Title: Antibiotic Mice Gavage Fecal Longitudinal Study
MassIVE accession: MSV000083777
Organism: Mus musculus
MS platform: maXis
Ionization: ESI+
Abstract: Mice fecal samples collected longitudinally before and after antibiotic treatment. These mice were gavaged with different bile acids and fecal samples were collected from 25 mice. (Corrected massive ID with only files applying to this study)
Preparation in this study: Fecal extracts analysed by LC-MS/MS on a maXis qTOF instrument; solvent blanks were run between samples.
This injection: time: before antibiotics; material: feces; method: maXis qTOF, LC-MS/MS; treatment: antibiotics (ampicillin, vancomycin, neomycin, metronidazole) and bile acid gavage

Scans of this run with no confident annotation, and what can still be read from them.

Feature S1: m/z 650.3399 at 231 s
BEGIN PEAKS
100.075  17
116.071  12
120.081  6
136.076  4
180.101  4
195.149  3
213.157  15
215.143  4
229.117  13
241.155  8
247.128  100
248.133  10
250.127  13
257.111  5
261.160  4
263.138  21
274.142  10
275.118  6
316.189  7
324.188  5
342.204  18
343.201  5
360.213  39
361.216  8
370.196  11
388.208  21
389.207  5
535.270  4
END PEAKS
C31H48N5O10+; most likely C31H47N5O10 as [M+H]+. No structure assigned. Estimated probability 0.79.
Annotated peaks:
100.075: C5H10NO+
116.071: C5H10NO2+
120.081: C8H10N+
136.076: C8H10NO+
229.117: C10H17N2O4+
241.155: C12H21N2O3+
247.128: C10H19N2O5+
250.127: C10H20NO6+
261.160: C15H21N2O2+
263.138: C14H19N2O3+
274.142: C16H20NO3+
324.188: C11H26N5O6+
343.201: C20H27N2O3+
360.213: C16H30N3O6+
370.196: C17H28N3O6+
388.208: C17H30N3O7+
389.207: C21H29N2O5+

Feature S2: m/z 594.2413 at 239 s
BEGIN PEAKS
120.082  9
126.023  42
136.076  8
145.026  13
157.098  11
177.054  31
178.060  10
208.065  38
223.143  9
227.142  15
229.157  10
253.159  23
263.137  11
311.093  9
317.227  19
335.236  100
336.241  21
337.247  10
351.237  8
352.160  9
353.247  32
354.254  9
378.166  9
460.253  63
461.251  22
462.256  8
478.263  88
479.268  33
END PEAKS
C26H44NO10S2+; most likely C26H43NO10S2 as [M+H]+. No structure assigned. Class: Steroids and steroid derivatives. Estimated probability 0.83.
Annotated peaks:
126.023: C2H8NO3S+
136.076: C8H10NO+
177.054: C10H9O3+
208.065: C7H14NO4S+
227.142: C16H19O+
229.157: C16H21O+
253.159: C18H21O+
317.227: C24H29+
335.236: C24H31O+
353.247: C24H33O2+
Candidates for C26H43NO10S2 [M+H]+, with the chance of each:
CC(CCC(=O)NCCS(=O)(=O)O)C1CCC2C3C(=O)CC4CC(OS(=O)(=O)O)CCC4(C)C3CC(O)C12C (in silico), p=4%
CC(CCC(=O)NCCS(=O)(=O)O)C1CCC2C3C(OS(=O)(=O)O)CC4CC(=O)CCC4(C)C3CC(O)C12C (in silico), p=3%
CC(CCC(=O)NCCS(=O)(=O)O)C1CCC2C3C(O)CC4CC(=O)CCC4(C)C3CC(OS(=O)(=O)O)C12C (in silico), p=3%
not listed, p=90%

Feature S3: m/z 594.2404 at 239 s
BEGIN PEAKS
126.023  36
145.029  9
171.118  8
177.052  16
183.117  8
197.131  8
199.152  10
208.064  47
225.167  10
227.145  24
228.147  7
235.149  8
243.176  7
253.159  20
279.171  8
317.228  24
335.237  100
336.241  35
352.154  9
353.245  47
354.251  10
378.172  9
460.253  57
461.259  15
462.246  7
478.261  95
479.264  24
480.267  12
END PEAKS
C26H44NO10S2+; most likely C26H43NO10S2 as [M+H]+. No structure assigned. Estimated probability 0.78.
Annotated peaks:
126.023: C2H8NO3S+
145.029: C9H5O2+
183.117: C14H15+
197.131: C15H17+
199.152: C12H23S+
208.064: C7H14NO4S+
225.167: C14H25S+
227.145: C13H23OS+
235.149: C18H19+
253.159: C18H21O+
335.237: C24H31O+
353.245: C24H33O2+
378.172: C20H28NO4S+
478.261: C22H40NO10+ (loss of C4H4S2)
Candidates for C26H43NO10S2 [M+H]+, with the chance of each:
CC(CCC(=O)NCCS(=O)(=O)O)C1CCC2C3C(OS(=O)(=O)O)CC4CC(=O)CCC4(C)C3CC(O)C12C (in silico), p=10%
CC(CCC(=O)NCCS(=O)(=O)O)C1CCC2C3C(=O)CC4CC(OS(=O)(=O)O)CCC4(C)C3CC(O)C12C (in silico), p=4%
CC(CCC(=O)NCCS(=O)(=O)O)C1CCC2C3C(O)CC4CC(=O)CCC4(C)C3CC(OS(=O)(=O)O)C12C (in silico), p=3%
not listed, p=83%

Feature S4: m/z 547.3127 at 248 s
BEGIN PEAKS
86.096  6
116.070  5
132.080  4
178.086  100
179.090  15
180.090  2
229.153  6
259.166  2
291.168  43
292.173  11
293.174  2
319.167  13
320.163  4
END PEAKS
C28H43N4O7+; most likely C28H42N4O7 as [M+H]+. No structure assigned. Estimated probability 0.79.
Annotated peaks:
86.096: C5H12N+
116.070: C5H10NO2+
178.086: C10H12NO2+
229.153: C11H21N2O3+
291.168: C16H23N2O3+

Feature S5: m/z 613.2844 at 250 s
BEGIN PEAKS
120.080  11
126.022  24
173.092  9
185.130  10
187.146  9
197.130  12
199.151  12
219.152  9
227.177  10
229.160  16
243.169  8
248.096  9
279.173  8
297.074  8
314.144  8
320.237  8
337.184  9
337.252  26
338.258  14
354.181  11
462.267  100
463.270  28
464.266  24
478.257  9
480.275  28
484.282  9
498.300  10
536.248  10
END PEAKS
Tentatively 3-Sulfocholyltaurine, CC(CCC(=O)NCCS(=O)(=O)O)C1CCC2C3C(O)CC4CC(OS(=O)(=O)O)CCC4(C)C3CC(O)C12C or a related isomer (C26H45NO10S2, [M+NH4]+). Class: Steroids and steroid derivatives. A better scan would help confirm this. Estimated probability 0.51.
Annotated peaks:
120.080: C8H10N+
126.022: C2H8NO3S+
173.092: C7H13N2O3+
199.151: C12H23S+
219.152: C10H23N2OS+
229.160: C13H25OS+
243.169: C12H23N2O3+
248.096: C10H18NO4S+
320.237: C23H30N+
462.267: C22H40NO9+ (loss of C4H9NOS2)
536.248: C24H42NO10S+ (loss of C2H7NS)
Candidates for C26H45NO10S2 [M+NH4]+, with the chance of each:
3-Sulfocholyltaurine, CC(CCC(=O)NCCS(=O)(=O)O)C1CCC2C3C(O)CC4CC(OS(=O)(=O)O)CCC4(C)C3CC(O)C12C, p=22%
CC(CCC(=O)NCCS(=O)(=O)O)C1CCC2C3C(OS(=O)(=O)O)CC4CC(O)CCC4(C)C3CC(O)C12C, p=11%
not listed, p=67%

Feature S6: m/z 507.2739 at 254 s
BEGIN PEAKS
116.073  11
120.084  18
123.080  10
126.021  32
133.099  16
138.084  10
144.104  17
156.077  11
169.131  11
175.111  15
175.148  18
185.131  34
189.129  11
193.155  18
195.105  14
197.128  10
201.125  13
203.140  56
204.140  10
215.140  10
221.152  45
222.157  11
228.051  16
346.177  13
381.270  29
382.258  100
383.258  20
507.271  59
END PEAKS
No formula scored well. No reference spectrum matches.

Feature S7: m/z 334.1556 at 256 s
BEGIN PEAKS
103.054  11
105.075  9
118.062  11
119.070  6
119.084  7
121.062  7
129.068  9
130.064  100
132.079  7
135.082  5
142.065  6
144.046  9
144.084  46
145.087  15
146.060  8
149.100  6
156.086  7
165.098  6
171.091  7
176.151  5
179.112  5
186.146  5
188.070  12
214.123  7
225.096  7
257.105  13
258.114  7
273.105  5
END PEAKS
Tentatively O=C(O)C(Cc1c[nH]c2ccccc12)NCc1c[nH]c2ccccc12 or a related isomer (C20H19N3O2, [M+H]+). Estimated probability 0.57.
Annotated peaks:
103.054: C8H7+
118.062: C3H8N3O2+
130.064: C9H8N+
142.065: C10H8N+ (loss of C10H12N2O2)
146.060: C9H8NO+ (loss of C11H12N2O)
171.091: C11H11N2+ (loss of C9H9NO2)
188.070: C11H10NO2+ (loss of C9H10N2)
214.123: C14H16NO+ (loss of C6H4N2O)
Candidates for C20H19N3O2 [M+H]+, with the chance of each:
NC(Cc1c(Cc2c[nH]c3ccccc23)[nH]c2ccccc12)C(=O)O, p=14%
O=C(O)C(Cc1c[nH]c2ccccc12)NCc1c[nH]c2ccccc12, p=4%
not listed, p=82%

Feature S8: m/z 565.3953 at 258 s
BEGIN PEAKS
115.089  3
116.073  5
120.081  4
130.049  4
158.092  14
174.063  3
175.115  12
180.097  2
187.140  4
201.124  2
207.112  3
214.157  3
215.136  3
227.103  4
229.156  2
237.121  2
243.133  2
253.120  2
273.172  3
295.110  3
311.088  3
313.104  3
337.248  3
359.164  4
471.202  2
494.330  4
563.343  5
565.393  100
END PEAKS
Best ion formula, uncertain: C30H53N4O6+.

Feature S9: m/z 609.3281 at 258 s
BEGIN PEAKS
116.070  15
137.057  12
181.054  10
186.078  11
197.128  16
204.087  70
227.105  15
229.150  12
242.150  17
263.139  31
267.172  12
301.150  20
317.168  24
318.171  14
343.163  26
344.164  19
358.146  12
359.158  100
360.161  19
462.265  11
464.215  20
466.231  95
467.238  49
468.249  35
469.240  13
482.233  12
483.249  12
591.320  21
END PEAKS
Mass differences fit H2O to 591.320. Low-mass fragments fit 116.070 C5H10NO2+. Formula candidates: C33H45N4O7+ 0.10. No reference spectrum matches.

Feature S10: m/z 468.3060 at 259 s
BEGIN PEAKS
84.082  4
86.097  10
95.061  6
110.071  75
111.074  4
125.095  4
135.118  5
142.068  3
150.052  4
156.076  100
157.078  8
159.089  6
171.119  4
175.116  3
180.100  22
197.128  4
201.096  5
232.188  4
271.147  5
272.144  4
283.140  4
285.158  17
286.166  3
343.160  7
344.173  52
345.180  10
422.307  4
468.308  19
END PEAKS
C24H42N3O6+; most likely C24H41N3O6 as [M+H]+. No structure assigned. Class: Carboxylic acids and derivatives. Estimated probability 0.78.
Annotated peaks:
86.097: C5H12N+
95.061: C5H7N2+
110.071: C5H8N3+
156.076: C6H10N3O2+
197.128: C10H17N2O2+
285.158: C14H23NO5+•
468.308: C24H42N3O6+ precursor

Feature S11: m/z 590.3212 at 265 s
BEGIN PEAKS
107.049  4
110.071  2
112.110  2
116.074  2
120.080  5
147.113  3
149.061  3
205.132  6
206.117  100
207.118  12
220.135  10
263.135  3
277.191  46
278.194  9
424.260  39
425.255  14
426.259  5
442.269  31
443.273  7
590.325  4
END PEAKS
C34H44N3O6+; most likely C34H43N3O6 as [M+H]+. No structure assigned. A better scan would help confirm this. Estimated probability 0.85.
Annotated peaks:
120.080: C8H10N+
205.132: C12H17N2O+
206.117: C12H16NO2+
277.191: C16H25N2O2+
424.260: C25H34N3O3+ (loss of C9H10O3)
425.255: C26H35NO4+•
442.269: C25H36N3O4+ (loss of C9H8O2)
590.325: C34H44N3O6+ precursor
Candidates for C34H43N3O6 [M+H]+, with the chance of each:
O=C(CCc1ccc(O)cc1)NCCCCN(CCCNC(=O)CCc1ccc(O)cc1)C(=O)CCc1ccc(O)cc1 (in silico), p=16%
not listed, p=84%

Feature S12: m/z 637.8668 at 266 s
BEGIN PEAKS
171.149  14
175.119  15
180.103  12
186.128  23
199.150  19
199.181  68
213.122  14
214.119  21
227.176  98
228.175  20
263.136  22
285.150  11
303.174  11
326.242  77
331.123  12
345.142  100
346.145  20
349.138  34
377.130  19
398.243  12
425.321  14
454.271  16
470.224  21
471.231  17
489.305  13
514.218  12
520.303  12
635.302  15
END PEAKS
No formula scored well. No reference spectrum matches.

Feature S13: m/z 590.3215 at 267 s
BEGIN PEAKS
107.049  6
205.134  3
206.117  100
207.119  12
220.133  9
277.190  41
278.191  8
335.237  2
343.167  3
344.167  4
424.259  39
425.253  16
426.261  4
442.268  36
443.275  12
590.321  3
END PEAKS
C34H44N3O6+; most likely C34H43N3O6 as [M+H]+. No structure assigned. A better scan would help confirm this. Estimated probability 0.85.
Annotated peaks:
107.049: C7H7O+
206.117: C12H16NO2+
220.133: C13H18NO2+
277.190: C16H25N2O2+
424.259: C25H34N3O3+ (loss of C9H10O3)
425.253: C21H35N3O6+•
442.268: C25H36N3O4+ (loss of C9H8O2)
443.275: C25H37N3O4+•
590.321: C34H44N3O6+ precursor
Candidates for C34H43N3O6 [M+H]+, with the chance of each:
O=C(CCc1ccc(O)cc1)NCCCCN(CCCNC(=O)CCc1ccc(O)cc1)C(=O)CCc1ccc(O)cc1 (in silico), p=16%
not listed, p=84%

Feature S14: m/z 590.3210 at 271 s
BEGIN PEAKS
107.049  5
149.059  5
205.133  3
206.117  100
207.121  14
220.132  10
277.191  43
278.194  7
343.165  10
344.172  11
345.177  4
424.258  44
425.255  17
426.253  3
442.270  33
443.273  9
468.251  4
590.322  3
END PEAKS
Best ion formula, uncertain: C34H44N3O6+. Estimated probability 0.57.
Annotated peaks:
107.049: C7H7O+
149.059: C9H9O2+
206.117: C12H16NO2+
220.132: C13H18NO2+
277.191: C16H25N2O2+
343.165: C19H23N2O4+
344.172: C19H24N2O4+•
424.258: C25H34N3O3+ (loss of C9H10O3)
425.255: C26H35NO4+•
442.270: C25H36N3O4+ (loss of C9H8O2)
590.322: C34H44N3O6+ precursor
Candidates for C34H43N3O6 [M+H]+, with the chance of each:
O=C(CCc1ccc(O)cc1)NCCCCN(CCCNC(=O)CCc1ccc(O)cc1)C(=O)CCc1ccc(O)cc1 (in silico), p=14%
not listed, p=86%

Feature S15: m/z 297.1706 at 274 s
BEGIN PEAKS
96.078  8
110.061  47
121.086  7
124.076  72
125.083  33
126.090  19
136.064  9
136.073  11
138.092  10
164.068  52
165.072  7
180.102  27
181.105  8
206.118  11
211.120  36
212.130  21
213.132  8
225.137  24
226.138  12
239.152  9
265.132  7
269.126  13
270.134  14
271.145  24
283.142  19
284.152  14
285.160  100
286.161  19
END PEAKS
Low-mass fragments fit 138.092 C8H12NO+, 124.076 C7H10NO+, 121.086 C5H13O3+, 110.061 C6H8NO+. No formula scored well. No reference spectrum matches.

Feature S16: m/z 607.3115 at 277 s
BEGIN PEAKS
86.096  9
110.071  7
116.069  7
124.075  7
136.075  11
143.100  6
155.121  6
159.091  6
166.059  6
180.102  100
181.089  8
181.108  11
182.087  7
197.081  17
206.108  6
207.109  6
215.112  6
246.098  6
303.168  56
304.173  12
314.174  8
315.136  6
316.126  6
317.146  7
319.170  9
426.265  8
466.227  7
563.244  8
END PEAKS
C33H43N4O7+; most likely C33H42N4O7 as [M+H]+. No structure assigned. Class: Tetrapyrroles and derivatives. A better scan would help confirm this. Estimated probability 0.83.
Annotated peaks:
86.096: C5H12N+
110.071: C5H8N3+
124.075: C7H10NO+
136.075: C8H10NO+
159.091: C10H11N2+
180.102: C10H14NO2+
207.109: C6H15N4O4+
246.098: C10H16NO6+
303.168: C17H23N2O3+
314.174: C19H24NO3+
317.146: C12H21N4O6+
319.170: C22H23O2+
426.265: C26H36NO4+ (loss of C7H7N3O3)

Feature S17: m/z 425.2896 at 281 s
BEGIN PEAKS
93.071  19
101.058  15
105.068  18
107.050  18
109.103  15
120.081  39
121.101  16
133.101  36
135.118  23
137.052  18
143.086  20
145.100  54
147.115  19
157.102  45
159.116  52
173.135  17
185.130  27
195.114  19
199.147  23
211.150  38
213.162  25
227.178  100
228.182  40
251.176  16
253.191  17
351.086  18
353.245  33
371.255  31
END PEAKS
Low-mass fragments fit 159.116 C12H15+, 157.102 C12H13+, 143.086 C11H11+, 135.118 C10H15+, 133.101 C10H13+, 121.101 C9H13+, 120.081 C8H10N+, 107.050 C7H7O+. Possible markers: 120.081 (phenylalanine immonium). No formula scored well. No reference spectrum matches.

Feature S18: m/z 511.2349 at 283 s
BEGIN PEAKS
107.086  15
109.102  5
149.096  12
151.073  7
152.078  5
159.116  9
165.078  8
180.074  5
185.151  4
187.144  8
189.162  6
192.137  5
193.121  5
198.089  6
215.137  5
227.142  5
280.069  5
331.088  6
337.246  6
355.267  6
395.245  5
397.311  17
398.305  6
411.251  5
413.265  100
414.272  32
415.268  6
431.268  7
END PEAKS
Best ion formula, uncertain: C24H40NaO8S+. Estimated probability 0.80.
Annotated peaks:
107.086: C8H11+
109.102: C8H13+
149.096: C10H13O+
151.073: C7H12NaO2+
159.116: C12H15+
193.121: C12H17O2+
227.142: C16H19O+
355.267: C21H39O2S+ (loss of C3HNaO6)
413.265: C24H38NaO4+ (loss of H2O4S)
414.272: C24H39NaO4+•

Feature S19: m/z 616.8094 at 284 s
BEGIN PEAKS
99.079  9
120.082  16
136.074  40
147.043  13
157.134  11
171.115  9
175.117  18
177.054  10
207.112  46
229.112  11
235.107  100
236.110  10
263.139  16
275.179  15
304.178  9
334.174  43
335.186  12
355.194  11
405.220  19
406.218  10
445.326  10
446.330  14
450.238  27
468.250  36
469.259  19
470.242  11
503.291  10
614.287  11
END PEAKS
No formula scored well. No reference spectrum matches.
